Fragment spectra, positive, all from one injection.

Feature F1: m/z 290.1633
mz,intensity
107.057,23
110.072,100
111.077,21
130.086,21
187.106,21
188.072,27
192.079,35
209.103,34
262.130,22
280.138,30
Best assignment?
Low-mass fragments fit 130.086 C6H12NO2+. Formula: undetermined. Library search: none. It comes off at 1.7 min.

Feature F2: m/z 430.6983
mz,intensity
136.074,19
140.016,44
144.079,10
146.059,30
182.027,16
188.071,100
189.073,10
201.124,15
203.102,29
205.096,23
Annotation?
Formula: undetermined. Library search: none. It comes off at 1.0 min.

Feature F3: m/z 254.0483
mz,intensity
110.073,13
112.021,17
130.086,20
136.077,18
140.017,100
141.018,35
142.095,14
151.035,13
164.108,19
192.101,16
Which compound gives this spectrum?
Likely formula C11H11NO4S ([M+H]+, ion C11H12NO4S+). It comes off at 0.6 min.

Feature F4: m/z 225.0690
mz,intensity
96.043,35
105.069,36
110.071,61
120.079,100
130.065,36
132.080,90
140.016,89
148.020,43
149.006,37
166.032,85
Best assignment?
Ion formula probably C10H13N2O2S+. Another ion of the same compound would help confirm this. It comes off at 0.6 min.

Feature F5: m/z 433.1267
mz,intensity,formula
135.067,9,
140.016,100,C6H6NOS+
153.077,12,C8H11NO2+•
154.032,13,C7H8NOS+
166.031,10,C8H8NOS+
182.026,60,C8H8NO2S+
184.041,10,C8H10NO2S+
208.042,26,C10H10NO2S+
349.085,14,C16H17N2O5S+ (loss of CH8O4)
379.094,11,C17H19N2O6S+ (loss of 3 H2O)
What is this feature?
Likely formula C17H24N2O9S ([M+H]+, ion C17H25N2O9S+). It comes off at 0.6 min.
Candidates for C17H24N2O9S [M+H]+, with the chance of each: CC(=O)Nc1ccc(O)c(SCC(NCC(=O)C(O)C(O)C(O)CO)C(=O)O)c1 (in silico), p=11%; not listed, p=89%

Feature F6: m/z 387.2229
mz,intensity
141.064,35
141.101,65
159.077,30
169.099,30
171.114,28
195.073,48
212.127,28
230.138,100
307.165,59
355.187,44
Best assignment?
Formula: undetermined. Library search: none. It comes off at 1.3 min.

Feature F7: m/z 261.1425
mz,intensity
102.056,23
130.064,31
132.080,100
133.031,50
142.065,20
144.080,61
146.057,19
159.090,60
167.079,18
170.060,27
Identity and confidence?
Low-mass fragments fit 144.080 C10H10N+, 142.065 C10H8N+, 132.080 C9H10N+, 130.064 C9H8N+. Commonly read as 130.064 (indole methylene), though other structures fit. Formula: undetermined. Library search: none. It comes off at 1.1 min.

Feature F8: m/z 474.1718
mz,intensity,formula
132.043,21,C6H4N4+•
152.070,21,C8H10NO2+
195.012,55,
216.121,27,
313.153,19,
327.120,98,
328.121,19,
345.131,100,C15H17N6O4+
346.136,34,
379.157,30,C15H21N7O5+•
Annotation?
Tentatively Folinic acid, Nc1nc(=O)c2c([nH]1)NCC(CNc1ccc(C(=O)NC(CCC(=O)O)C(=O)O)cc1)N2C=O or a related isomer (C20H23N7O7, [M+H]+). It comes off at 1.4 min.
Candidates for C20H23N7O7 [M+H]+, with the chance of each: Folinic acid, Nc1nc(=O)c2c([nH]1)NCC(CNc1ccc(C(=O)NC(CCC(=O)O)C(=O)O)cc1)N2C=O, p=36%; 10-Formyltetrahydrofolate, Nc1nc2c(c(=O)[nH]1)NC(CN(C=O)c1ccc(C(=O)NC(CCC(=O)O)C(=O)O)cc1)CN2, p=14%; CN1C(=O)c2nc(N)nc(=O)n2CC1CNc1ccc(C(=O)NC(CCC(=O)O)C(=O)O)cc1, p=5%; not listed, p=45%

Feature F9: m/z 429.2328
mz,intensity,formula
185.091,9,C8H13N2O3+
187.104,12,
198.087,10,C8H12N3O3+
213.087,9,C9H13N2O4+
215.139,100,C10H19N2O3+
216.140,10,
225.121,8,
264.121,8,C14H18NO4+
343.166,9,
391.185,9,
Best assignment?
Ion formula probably C19H33N4O7+. This scan alone may not settle the call. It comes off at 1.5 min.

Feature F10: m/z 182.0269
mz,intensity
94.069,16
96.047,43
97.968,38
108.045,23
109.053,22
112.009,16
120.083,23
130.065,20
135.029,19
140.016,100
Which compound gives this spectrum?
Losses from the precursor: C2H2O to 140.016. Low-mass fragments fit 108.045 C6H6NO+. Formula: undetermined. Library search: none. It comes off at 0.6 min.

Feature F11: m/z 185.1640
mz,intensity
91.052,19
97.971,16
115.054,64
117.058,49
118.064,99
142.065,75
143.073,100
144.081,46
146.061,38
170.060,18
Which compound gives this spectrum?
Formula: undetermined. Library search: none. It comes off at 0.9 min.

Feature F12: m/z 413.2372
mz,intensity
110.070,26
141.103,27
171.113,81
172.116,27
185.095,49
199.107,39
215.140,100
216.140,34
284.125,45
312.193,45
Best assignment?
Low-mass fragments fit 141.103 C7H13N2O+, 110.070 C5H8N3+. Commonly read as 110.070 (histidine immonium), though other structures fit. Formula: undetermined. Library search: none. It comes off at 1.3 min.

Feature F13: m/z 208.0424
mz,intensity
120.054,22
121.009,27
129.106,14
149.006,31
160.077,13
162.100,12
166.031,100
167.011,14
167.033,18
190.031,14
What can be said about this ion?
The ion is C10H10NO2S+. This scan alone may not settle the call. It comes off at 0.6 min.

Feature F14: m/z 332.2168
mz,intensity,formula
102.053,14,
120.065,12,C4H10NO3+
127.084,17,
152.068,24,
173.085,14,
185.165,100,C10H21N2O+
187.108,51,C8H15N2O3+
201.121,17,
217.118,12,C9H17N2O4+
219.133,22,C9H19N2O4+
What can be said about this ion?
Ion formula probably C15H30N3O5+. This scan alone may not settle the call. It comes off at 0.9 min.

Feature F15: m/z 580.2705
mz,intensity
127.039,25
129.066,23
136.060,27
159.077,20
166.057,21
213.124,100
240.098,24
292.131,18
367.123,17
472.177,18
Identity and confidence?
Low-mass fragments fit 127.039 C6H7O3+. Formula: undetermined. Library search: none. It comes off at 1.2 min.

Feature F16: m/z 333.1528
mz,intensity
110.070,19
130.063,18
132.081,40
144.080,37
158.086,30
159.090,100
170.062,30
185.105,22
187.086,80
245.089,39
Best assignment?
Low-mass fragments fit 159.090 C10H11N2+, 144.080 C10H10N+. Commonly read as 159.090 (tryptophan immonium), though other structures fit. Formula: undetermined. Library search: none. It comes off at 1.7 min.

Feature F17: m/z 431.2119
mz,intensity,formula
132.081,12,C9H10N+
141.101,22,
169.095,11,
184.041,11,
185.091,24,C8H13N2O3+
187.105,24,
201.122,54,C9H17N2O3+
203.102,77,C8H15N2O4+
215.138,100,C10H19N2O3+
216.143,21,
Best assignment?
Ion formula probably C18H31N4O8+. This scan alone may not settle the call. It comes off at 1.3 min.

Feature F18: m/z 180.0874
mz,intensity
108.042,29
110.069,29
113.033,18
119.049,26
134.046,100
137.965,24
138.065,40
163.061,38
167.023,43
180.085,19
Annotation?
Ion formula probably C7H10N5O+. It comes off at 0.8 min.

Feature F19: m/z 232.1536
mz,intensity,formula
108.045,10,C6H6NO+
109.054,8,
110.061,91,C6H8NO+
120.080,8,C8H10N+
142.068,9,
144.102,12,C7H14NO2+ (loss of C4H8O2)
152.070,100,C8H10NO2+ (loss of C3H12O2)
153.075,10,
159.091,8,
232.156,11,C11H22NO4+ (precursor)
What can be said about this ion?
Ion formula probably C11H22NO4+. It comes off at 0.7 min.

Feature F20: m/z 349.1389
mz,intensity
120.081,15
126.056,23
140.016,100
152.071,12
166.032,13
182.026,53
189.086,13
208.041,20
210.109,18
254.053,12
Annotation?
Ion formula probably C17H21N2O6+. Another ion of the same compound would help confirm this. Much of the strong signal is not assigned to this ion. It comes off at 0.8 min.

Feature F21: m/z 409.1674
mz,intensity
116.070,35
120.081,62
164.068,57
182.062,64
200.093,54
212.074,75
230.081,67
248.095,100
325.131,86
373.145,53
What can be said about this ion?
Losses from the precursor: 2 H2O to 373.145. Low-mass fragments fit 120.081 C8H10N+, 116.070 C5H10NO2+. Commonly read as 120.081 (phenylalanine immonium), though other structures fit. Formula: undetermined. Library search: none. It comes off at 0.8 min.

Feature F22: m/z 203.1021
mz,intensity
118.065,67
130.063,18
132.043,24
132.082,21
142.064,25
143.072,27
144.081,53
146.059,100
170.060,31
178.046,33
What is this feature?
Formula: undetermined. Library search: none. It comes off at 1.3 min.

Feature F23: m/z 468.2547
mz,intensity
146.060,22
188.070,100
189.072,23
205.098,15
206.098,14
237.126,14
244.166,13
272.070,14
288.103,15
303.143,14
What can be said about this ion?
Formula: undetermined. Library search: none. It comes off at 1.1 min.

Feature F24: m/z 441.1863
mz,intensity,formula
136.074,31,
138.056,23,
177.053,25,C10H9O3+
279.135,28,
280.118,100,C14H18NO5+
357.143,55,C19H21N2O5+ (loss of CH8O4)
358.141,26,
359.157,38,C16H25NO8+•
405.163,81,C20H25N2O7+ (loss of 2 H2O)
406.170,22,C20H26N2O7+•
Which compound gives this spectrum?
Likely formula C20H28N2O9 ([M+H]+, ion C20H29N2O9+). Class: Carboxylic acids and derivatives. It comes off at 0.8 min.
Candidates for C20H28N2O9 [M+H]+, with the chance of each: O=C(CNC(Cc1ccc(O)cc1)C(=O)N1CCCC1C(=O)O)C(O)C(O)C(O)CO (in silico), p=7%; O=C(O)C1CCCN1C(=O)C(Cc1ccc(O)cc1)NCC1(O)OC(CO)C(O)C1O (in silico), p=6%; not listed, p=87%

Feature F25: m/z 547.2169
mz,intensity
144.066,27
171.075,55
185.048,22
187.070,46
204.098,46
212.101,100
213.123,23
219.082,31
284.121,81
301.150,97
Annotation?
Formula: undetermined. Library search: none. It comes off at 1.4 min.

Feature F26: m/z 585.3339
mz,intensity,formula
168.148,13,C9H18N3+
188.072,22,
205.095,20,C9H11N5O+•
211.156,13,
217.082,16,
299.216,31,
303.044,19,
354.179,24,C17H26N2O6+•
371.200,80,
585.333,100,C25H45N8O8+ (precursor)
What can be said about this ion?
Likely formula C25H44N8O8 ([M+H]+, ion C25H45N8O8+). Class: Polypeptides. This scan alone may not settle the call. It comes off at 1.0 min.
Candidates for C25H44N8O8 [M+H]+, with the chance of each: CC(C)C(NC(=O)C1CCCN1C(=O)C(CC(=O)O)NC(=O)C(NC(=O)C(N)CCCNC(=N)N)C(C)C)C(=O)O (in silico), p=14%; not listed, p=86%

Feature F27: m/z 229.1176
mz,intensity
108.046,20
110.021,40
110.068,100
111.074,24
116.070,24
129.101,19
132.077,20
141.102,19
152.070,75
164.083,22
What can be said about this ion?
Ion formula probably C10H17N2O4+. Another ion of the same compound would help confirm this. It comes off at 0.7 min.

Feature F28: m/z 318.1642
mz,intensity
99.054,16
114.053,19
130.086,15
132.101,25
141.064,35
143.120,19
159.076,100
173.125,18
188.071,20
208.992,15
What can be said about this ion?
Low-mass fragments fit 159.076 C6H11N2O3+, 130.086 C6H12NO2+. Formula: undetermined. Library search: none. It comes off at 1.0 min.

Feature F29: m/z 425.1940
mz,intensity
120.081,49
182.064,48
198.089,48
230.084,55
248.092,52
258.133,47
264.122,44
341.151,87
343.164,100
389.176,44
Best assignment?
Low-mass fragments fit 120.081 C8H10N+. Commonly read as 120.081 (phenylalanine immonium), though other structures fit. Formula: undetermined. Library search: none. It comes off at 1.8 min.

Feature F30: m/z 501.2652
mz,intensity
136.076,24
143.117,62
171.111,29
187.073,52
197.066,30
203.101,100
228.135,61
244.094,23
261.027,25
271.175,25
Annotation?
Low-mass fragments fit 136.076 C8H10NO+. Commonly read as 136.076 (tyrosine immonium), though other structures fit. Formula: undetermined. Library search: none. It comes off at 1.6 min.

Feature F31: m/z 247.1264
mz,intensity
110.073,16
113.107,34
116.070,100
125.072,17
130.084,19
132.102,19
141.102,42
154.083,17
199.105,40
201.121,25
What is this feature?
Losses from the precursor: CH2O2 to 201.121. Low-mass fragments fit 113.107 C6H13N2+. Formula: undetermined. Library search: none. It comes off at 0.7 min.

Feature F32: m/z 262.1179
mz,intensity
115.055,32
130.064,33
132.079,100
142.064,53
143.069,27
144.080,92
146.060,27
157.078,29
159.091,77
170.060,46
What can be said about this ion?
Likely formula C13H15N3O3 ([M+H]+, ion C13H16N3O3+). It comes off at 1.3 min.

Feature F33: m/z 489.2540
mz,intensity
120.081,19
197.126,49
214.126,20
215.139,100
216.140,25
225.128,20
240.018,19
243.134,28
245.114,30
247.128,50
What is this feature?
Low-mass fragments fit 120.081 C8H10N+. Commonly read as 120.081 (phenylalanine immonium), though other structures fit. Formula: undetermined. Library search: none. It comes off at 1.5 min.

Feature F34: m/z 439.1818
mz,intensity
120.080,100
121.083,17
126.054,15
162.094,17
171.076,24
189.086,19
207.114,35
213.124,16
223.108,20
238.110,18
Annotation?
Low-mass fragments fit 171.076 C7H11N2O3+, 120.080 C8H10N+. Commonly read as 120.080 (phenylalanine immonium), though other structures fit. Formula: undetermined. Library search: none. It comes off at 1.4 min.

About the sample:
Organisms in the study include: Homo sapiens, Rattus norvegicus
Acquired on: maXis
Preparation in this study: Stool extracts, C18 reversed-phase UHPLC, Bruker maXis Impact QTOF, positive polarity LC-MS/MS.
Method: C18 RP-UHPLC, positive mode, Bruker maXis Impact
Material: stool
Project: Global Stool Dataset - C18-LC-MS/MS Positive polarity
